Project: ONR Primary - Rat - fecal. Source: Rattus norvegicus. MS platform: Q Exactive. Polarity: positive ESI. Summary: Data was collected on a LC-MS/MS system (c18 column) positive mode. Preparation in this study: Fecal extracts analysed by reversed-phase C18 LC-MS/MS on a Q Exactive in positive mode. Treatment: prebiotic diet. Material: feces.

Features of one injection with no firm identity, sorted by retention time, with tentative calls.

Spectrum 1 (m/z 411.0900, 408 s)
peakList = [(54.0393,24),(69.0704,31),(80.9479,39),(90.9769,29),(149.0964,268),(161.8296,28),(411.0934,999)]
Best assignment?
Low-mass fragments fit 149.0964 C10H13O+, 69.0704 C5H9+. No confident formula. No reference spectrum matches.

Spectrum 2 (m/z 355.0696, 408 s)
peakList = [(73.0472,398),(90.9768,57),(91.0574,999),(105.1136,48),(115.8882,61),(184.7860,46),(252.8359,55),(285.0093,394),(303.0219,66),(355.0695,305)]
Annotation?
Reads as siloxane background ion. (p = 0.95)

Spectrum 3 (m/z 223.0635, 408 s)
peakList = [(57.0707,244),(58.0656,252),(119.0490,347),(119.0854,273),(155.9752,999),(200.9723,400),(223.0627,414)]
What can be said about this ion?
Reads as inorganic or metal-containing ion. This scan alone may not settle the call. (p = 0.78)

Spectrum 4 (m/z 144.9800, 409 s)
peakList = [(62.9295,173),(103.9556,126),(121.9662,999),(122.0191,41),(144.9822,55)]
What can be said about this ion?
Reads as inorganic or metal-containing ion. (p = 0.80)

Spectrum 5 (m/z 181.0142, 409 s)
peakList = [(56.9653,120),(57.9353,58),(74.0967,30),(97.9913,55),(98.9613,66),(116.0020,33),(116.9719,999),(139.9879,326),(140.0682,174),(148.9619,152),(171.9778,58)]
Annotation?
Reads as inorganic or metal-containing ion. (p = 0.80)

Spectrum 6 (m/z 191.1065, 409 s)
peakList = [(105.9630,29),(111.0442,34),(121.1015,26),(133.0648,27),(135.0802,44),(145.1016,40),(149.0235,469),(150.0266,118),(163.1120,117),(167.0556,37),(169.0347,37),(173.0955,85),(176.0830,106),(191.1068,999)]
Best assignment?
The ion is C12H15O2+. This scan alone may not settle the call.

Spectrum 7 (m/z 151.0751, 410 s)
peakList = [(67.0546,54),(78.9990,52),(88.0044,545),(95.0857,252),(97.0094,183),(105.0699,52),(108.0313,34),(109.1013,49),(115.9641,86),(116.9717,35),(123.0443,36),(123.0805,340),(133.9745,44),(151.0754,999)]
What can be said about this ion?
The ion is C9H11O2+. This scan alone may not settle the call.

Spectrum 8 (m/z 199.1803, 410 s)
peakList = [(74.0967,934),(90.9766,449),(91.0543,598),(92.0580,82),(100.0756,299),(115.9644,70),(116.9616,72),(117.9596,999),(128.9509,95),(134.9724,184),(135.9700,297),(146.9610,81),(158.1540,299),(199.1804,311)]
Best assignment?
C11H23N2O+; most likely C11H22N2O as [M+H]+. No structure assigned. This scan alone may not settle the call. (p = 0.72).
Annotated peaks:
- 74.0967: C4H12N+
- 91.0543: C7H7+
- 100.0756: C5H10NO+ (C6H13N lost)
- 158.1540: C9H20NO+ (C2H3N lost)
- 199.1804: C11H23N2O+ precursor
Structure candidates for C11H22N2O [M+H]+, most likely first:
- 3-cyclohexyl-1,1-diethylurea, CCN(CC)C(=O)NC1CCCCC1: 0.35
- something else: 0.65

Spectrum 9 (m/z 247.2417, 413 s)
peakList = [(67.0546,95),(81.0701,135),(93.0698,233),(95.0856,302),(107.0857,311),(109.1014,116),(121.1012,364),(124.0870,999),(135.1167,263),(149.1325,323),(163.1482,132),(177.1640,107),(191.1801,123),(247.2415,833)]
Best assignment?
The ion is C18H31+. (p = 1.00).
Annotated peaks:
- 67.0546: C5H7+
- 81.0701: C6H9+
- 93.0698: C7H9+
- 95.0856: C7H11+
- 107.0857: C8H11+
- 109.1014: C8H13+
- 121.1012: C9H13+
- 135.1167: C10H15+
- 149.1325: C11H17+ (C7H14 lost)
- 163.1482: C12H19+ (C6H12 lost)
- 177.1640: C13H21+ (C5H10 lost)
- 191.1801: C14H23+ (C4H8 lost)
- 247.2415: C18H31+ precursor
Structure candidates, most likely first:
- octadeca-7,9,12-trien-6-ol, CCCCCC=CCC=CC=CC(O)CCCCC as [M+H-H2O]+: 0.16
- octadeca-9,12,15-trien-8-ol, CCC=CCC=CCC=CC(O)CCCCCCC as [M+H-H2O]+: 0.08
- octadeca-3,6,9,12-tetraene, CCC=CCC=CCC=CCC=CCCCCC as [M+H]+: 0.06
- something else: 0.70

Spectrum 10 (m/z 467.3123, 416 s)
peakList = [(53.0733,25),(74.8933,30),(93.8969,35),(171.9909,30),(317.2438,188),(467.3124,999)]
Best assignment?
Ion formula probably C23H48O7P+. This scan alone may not settle the call.

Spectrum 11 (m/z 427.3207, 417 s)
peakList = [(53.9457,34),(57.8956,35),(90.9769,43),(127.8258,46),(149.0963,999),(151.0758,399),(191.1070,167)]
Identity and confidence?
Ion formula probably C28H43O3+. (p = 0.69).
Annotated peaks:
- 149.0963: C10H13O+
- 151.0758: C9H11O2+
- 191.1070: C12H15O2+

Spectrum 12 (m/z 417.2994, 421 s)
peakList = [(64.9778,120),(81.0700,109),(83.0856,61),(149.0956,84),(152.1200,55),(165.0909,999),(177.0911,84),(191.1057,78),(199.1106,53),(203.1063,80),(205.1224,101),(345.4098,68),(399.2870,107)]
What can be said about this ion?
C26H41O4+; most likely C26H40O4 as [M+H]+. No structure assigned. (p = 0.84).
Annotated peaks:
- 81.0700: C6H9+
- 83.0856: C6H11+
- 149.0956: C10H13O+
- 165.0909: C10H13O2+
- 177.0911: C11H13O2+
- 203.1063: C13H15O2+
- 205.1224: C13H17O2+
Structure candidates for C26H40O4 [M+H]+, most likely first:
- CC(=CCCCCC(C)C(=O)O)CCCC1(C)CCc2c(C)c(O)c(C)c(C)c2O1: 0.08
- CC(=CCCC(C)CCCC1(C)CCc2c(C)c(O)c(C)c(C)c2O1)CCC(=O)O (in silico): 0.05
- something else: 0.87

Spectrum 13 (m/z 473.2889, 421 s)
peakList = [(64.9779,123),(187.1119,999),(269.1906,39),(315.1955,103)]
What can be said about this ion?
Tentative formulas, best first: C28H41O6+ (83% of fragment height). If C28H41O6+: fragment formulas: 315.1955 C20H27O3+, 187.1119 C13H15O+. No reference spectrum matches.

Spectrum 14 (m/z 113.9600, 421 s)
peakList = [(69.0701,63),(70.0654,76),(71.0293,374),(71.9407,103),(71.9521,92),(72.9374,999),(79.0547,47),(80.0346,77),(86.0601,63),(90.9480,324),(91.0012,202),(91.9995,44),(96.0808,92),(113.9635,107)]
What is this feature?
No confident formula. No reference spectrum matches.

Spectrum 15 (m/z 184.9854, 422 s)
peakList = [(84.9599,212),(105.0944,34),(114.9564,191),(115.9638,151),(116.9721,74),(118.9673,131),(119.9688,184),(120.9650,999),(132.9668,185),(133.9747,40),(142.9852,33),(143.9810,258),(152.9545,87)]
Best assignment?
Reads as inorganic or metal-containing ion. (p = 0.80)
